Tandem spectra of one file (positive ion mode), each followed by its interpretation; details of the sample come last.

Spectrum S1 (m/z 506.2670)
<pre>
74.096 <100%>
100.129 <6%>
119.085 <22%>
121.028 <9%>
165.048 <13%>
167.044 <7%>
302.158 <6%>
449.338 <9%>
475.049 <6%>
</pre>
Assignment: By mass alone: 119.085 C9H11+, 74.096 C4H12N+. No confident formula. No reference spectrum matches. Elutes at 13.7 min.

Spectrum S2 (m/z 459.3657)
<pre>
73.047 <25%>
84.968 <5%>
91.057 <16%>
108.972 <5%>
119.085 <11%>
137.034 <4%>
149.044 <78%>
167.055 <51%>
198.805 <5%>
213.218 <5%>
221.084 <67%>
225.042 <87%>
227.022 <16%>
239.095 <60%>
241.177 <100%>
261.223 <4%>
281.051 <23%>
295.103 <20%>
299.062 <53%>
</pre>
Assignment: By mass alone: 149.044 C5H9O5+, 119.085 C9H11+. No confident formula. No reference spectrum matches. Elutes at 13.9 min.

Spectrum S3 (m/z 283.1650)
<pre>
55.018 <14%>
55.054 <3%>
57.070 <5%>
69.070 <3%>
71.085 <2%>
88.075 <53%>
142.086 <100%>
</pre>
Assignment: Best ion formula, uncertain: C14H23N2O4+. Elutes at 13.8 min.
Fragment ions: m/z 142.086 C7H12NO2+; m/z 88.075 C4H10NO+; m/z 57.070 C4H9+; m/z 55.018 C3H3O+

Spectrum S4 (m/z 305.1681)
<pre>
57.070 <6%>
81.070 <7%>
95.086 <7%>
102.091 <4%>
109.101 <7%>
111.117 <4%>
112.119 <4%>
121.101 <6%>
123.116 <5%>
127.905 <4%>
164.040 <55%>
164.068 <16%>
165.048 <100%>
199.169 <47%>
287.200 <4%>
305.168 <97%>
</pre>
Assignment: By mass alone: 123.116 C9H15+, 121.101 C9H13+, 109.101 C8H13+, 95.086 C7H11+, 81.070 C6H9+, 57.070 C4H9+. No confident formula. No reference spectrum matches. Elutes at 13.9 min.

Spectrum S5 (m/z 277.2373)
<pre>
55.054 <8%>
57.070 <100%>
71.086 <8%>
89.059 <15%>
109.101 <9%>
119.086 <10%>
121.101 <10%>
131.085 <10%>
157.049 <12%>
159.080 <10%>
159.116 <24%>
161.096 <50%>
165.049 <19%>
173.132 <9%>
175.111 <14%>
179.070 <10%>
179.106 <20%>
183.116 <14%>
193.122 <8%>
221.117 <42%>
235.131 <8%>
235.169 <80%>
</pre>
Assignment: Best ion formula, uncertain: C15H33O4+. Some main peaks are unassigned, so the spectrum may be mixed. Elutes at 13.8 min.

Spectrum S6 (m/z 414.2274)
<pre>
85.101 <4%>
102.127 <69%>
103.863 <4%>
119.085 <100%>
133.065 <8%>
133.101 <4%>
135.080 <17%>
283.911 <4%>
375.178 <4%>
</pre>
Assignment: Ion formula C24H32NO5+; adduct and structure open. This scan alone may not settle the call. Elutes at 13.8 min.
Fragment ions: m/z 135.080 C9H11O+; m/z 133.065 C9H9O+; m/z 119.085 C9H11+; m/z 85.101 C6H13+

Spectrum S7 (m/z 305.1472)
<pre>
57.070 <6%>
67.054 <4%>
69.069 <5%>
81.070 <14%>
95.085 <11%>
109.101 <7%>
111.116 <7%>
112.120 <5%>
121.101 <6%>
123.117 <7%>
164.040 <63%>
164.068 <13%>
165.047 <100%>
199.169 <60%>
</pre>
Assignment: Best ion formula, uncertain: C14H22N2NaO4+. Another ion of the same compound would help confirm this. Some main peaks are unassigned, so the spectrum may be mixed. Elutes at 13.8 min.

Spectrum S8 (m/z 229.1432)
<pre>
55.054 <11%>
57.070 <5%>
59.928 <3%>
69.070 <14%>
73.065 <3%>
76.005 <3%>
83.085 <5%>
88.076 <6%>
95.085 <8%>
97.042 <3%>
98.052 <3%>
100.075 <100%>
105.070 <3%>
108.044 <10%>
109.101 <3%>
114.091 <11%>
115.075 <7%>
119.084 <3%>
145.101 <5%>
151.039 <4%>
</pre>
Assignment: Best ion formula, uncertain: C12H21O4+. Another ion of the same compound would help confirm this. Some main peaks are unassigned, so the spectrum may be mixed. Elutes at 13.9 min.

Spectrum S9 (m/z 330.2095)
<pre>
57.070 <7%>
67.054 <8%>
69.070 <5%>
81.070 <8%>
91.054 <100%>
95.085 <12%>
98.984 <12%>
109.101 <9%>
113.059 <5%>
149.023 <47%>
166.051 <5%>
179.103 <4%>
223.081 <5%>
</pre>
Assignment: Formula candidates: C17H32NO3S+ (78% of fragment height). The first would be C17H31NO3S as [M+H]+. If C17H32NO3S+: fragments: 113.059 C6H9O2+, 109.101 C8H13+, 95.085 C7H11+, 91.054 C7H7+, 81.070 C6H9+, 69.070 C5H9+, 67.054 C5H7+, 57.070 C4H9+. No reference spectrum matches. Elutes at 13.8 min.

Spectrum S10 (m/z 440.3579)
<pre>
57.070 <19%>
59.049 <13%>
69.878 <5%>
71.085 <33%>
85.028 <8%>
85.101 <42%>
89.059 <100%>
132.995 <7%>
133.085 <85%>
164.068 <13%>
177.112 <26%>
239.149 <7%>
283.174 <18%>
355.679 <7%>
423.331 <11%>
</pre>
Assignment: Tentatively CCCCCCCCCCOCCOCCOCCOCCOCCOCCO or a related isomer (C22H46O7, [M+NH4]+). Elutes at 13.8 min.
Structure candidates for C22H46O7 [M+NH4]+, most likely first: CCCCCCCCCCOCCOCCOCCOCCOCCOCCO 0.62; CC(C)CCCCCCCOCCOCCOCCOCCOCCOCCO 0.06; not listed 0.32
Fragment ions: m/z 423.331 C22H47O7+ loss of NH3; m/z 283.174 C12H27O7+; m/z 239.149 C10H23O6+; m/z 177.112 C8H17O4+; m/z 133.085 C6H13O3+; m/z 89.059 C4H9O2+; m/z 85.101 C6H13+; m/z 85.028 C4H5O2+; m/z 71.085 C5H11+; m/z 59.049 C3H7O+; m/z 57.070 C4H9+

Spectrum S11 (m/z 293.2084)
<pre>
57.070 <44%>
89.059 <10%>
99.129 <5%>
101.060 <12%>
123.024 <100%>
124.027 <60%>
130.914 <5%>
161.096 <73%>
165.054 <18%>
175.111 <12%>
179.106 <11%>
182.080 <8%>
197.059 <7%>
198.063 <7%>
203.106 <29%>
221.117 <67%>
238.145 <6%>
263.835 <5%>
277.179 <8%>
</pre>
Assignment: Best ion formula, uncertain: C16H30NaO3+. Another ion of the same compound would help confirm this. Elutes at 13.9 min.

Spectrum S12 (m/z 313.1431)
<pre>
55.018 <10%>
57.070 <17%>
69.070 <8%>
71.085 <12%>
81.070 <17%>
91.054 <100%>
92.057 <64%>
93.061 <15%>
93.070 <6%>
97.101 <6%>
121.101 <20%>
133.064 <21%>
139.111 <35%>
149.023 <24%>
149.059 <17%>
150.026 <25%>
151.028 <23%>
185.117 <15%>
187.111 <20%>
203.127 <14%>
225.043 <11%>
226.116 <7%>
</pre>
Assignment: Tentatively Benzyl butyl phthalate, CCCCOC(=O)c1ccccc1C(=O)OCc1ccccc1 or a related isomer (C19H20O4, [M+H]+). Elutes at 13.9 min.
Structure candidates for C19H20O4 [M+H]+, most likely first: Benzyl butyl phthalate, CCCCOC(=O)c1ccccc1C(=O)OCc1ccccc1 0.56; not listed 0.44
Fragment ions: m/z 187.111 C13H15O+; m/z 149.059 C9H9O2+; m/z 149.023 C8H5O3+; m/z 139.111 C9H15O+; m/z 133.064 C9H9O+; m/z 121.101 C9H13+; m/z 97.101 C7H13+; m/z 93.070 C7H9+; m/z 91.054 C7H7+; m/z 81.070 C6H9+; m/z 71.085 C5H11+; m/z 69.070 C5H9+; m/z 57.070 C4H9+; m/z 55.018 C3H3O+

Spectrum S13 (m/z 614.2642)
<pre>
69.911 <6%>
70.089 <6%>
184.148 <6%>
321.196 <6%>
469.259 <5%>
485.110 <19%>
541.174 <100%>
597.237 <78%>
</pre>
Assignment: Mass differences fit NH3 to 597.237. Formula candidates: C38H36N3O5+ (73% of fragment height). If C38H36N3O5+: fragment formulas: 597.237 C38H33N2O5+, 541.174 C34H25N2O5+, 485.110 C30H17N2O5+, 321.196 C21H25N2O+. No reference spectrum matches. Elutes at 13.9 min.

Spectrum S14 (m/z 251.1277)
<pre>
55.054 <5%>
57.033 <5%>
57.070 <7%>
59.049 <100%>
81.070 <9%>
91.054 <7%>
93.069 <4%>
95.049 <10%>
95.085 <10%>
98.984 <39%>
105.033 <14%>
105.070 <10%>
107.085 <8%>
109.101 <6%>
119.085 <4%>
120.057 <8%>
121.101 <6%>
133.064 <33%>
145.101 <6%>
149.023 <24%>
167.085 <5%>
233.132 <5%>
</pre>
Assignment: Ion C14H19O4+, likely [M+H]+ of C14H18O4; structure open. Elutes at 13.7 min.
Structure candidates for C14H18O4 [M+H]+, most likely first: Dipropyl phthalate, CCCOC(=O)c1ccccc1C(=O)OCCC 0.26; CC1COC(c2ccc(C3OCC(C)O3)cc2)O1 0.06; ethyl 2-(4-acetylphenoxy)-2-methylpropanoate, CCOC(=O)C(C)(C)Oc1ccc(C(C)=O)cc1 0.03; CC(C)(O)C(=O)c1ccc(C(=O)C(C)(C)O)cc1 0.03; not listed 0.62
Fragment ions: m/z 167.085 C13H11+ loss of CH8O4; m/z 149.023 C8H5O3+; m/z 145.101 C11H13+; m/z 133.064 C9H9O+; m/z 121.101 C9H13+; m/z 119.085 C9H11+; m/z 109.101 C8H13+; m/z 107.085 C8H11+; m/z 105.070 C8H9+; m/z 105.033 C7H5O+; m/z 95.085 C7H11+; m/z 95.049 C6H7O+; m/z 93.069 C7H9+; m/z 91.054 C7H7+; m/z 81.070 C6H9+; m/z 59.049 C3H7O+; m/z 57.070 C4H9+; m/z 57.033 C3H5O+; m/z 55.054 C4H7+

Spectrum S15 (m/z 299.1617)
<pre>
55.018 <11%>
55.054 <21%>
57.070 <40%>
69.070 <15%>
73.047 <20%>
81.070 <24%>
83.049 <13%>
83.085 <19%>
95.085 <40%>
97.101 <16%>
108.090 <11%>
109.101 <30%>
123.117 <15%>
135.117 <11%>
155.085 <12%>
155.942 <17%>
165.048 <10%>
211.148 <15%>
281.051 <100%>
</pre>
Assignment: Reads as siloxane background ion. Elutes at 13.8 min.

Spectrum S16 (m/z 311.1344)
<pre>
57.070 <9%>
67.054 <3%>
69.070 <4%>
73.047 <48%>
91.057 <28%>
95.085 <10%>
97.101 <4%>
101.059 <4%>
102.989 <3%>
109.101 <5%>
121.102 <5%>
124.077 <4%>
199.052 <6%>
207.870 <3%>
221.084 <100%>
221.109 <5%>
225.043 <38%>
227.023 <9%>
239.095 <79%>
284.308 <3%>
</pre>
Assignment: Reads as siloxane background ion. Elutes at 13.8 min.

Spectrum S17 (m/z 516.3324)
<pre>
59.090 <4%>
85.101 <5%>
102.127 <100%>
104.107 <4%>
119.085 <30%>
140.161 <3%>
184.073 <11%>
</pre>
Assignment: By mass alone: 119.085 C9H11+, 102.127 C6H16N+. No confident formula. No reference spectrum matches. Elutes at 13.8 min.

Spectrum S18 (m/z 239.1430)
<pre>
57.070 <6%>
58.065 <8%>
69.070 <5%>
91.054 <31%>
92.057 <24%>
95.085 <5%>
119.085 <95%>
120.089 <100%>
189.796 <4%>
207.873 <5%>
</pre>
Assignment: By mass alone: 119.085 C9H11+, 91.054 C7H7+, 69.070 C5H9+, 58.065 C3H8N+, 57.070 C4H9+. Commonly read as 91.054 (benzyl or tropylium), though other structures fit. No confident formula. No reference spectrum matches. Elutes at 13.9 min.

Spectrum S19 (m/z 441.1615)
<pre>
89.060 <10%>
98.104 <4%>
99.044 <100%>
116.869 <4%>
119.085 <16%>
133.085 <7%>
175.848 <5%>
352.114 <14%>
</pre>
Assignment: By mass alone: 119.085 C9H11+, 99.044 C5H7O2+, 89.060 C4H9O2+. Formula candidates: C18H25N4O9+ (78% of fragment height); C17H29O13+ (78% of fragment height). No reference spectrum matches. Elutes at 13.8 min.

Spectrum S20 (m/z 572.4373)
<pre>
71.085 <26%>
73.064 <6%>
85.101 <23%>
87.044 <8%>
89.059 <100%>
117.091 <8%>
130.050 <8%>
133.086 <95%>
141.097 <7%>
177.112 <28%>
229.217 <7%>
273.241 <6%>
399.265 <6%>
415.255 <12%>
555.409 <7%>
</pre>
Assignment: Tentatively CCCCCCCCCCOCCOCCOCCOCCOCCOCCOCCOCCOCCO or a related isomer (C28H58O10, [M+NH4]+). Class: Organooxygen compounds. Elutes at 13.8 min.
Structure candidates for C28H58O10 [M+NH4]+, most likely first: CCCCCCCCCCOCCOCCOCCOCCOCCOCCOCCOCCOCCO 0.52; CC(C)CCCCCCCOCCOCCOCCOCCOCCOCCOCCOCCOCCO 0.04; not listed 0.44
Fragment ions: m/z 555.409 C28H59O10+ loss of NH3; m/z 273.241 C16H33O3+; m/z 177.112 C8H17O4+; m/z 133.086 C6H13O3+; m/z 117.091 C6H13O2+; m/z 89.059 C4H9O2+; m/z 87.044 C4H7O2+; m/z 85.101 C6H13+; m/z 73.064 C4H9O+; m/z 71.085 C5H11+

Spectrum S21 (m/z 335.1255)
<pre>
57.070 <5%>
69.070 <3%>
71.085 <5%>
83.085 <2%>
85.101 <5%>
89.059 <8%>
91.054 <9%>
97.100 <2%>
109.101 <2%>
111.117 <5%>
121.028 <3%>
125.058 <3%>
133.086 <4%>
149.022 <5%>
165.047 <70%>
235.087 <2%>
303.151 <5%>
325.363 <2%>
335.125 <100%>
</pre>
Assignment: Ion formula C19H20NaO4+; adduct and structure open. Another ion of the same compound would help confirm this. Elutes at 13.8 min.

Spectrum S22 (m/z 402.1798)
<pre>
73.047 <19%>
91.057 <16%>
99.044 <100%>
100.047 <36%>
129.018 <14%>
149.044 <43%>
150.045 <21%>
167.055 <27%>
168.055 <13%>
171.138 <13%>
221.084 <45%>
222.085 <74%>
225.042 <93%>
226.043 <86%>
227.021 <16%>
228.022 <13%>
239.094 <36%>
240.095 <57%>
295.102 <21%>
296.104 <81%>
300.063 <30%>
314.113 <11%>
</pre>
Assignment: By mass alone: 171.138 C10H19O2+, 149.044 C5H9O5+, 99.044 C5H7O2+. No confident formula. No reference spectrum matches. Elutes at 13.9 min.

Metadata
Source: Homo sapiens
Mass spectrometer: Orbitrap Eclipse
Preparation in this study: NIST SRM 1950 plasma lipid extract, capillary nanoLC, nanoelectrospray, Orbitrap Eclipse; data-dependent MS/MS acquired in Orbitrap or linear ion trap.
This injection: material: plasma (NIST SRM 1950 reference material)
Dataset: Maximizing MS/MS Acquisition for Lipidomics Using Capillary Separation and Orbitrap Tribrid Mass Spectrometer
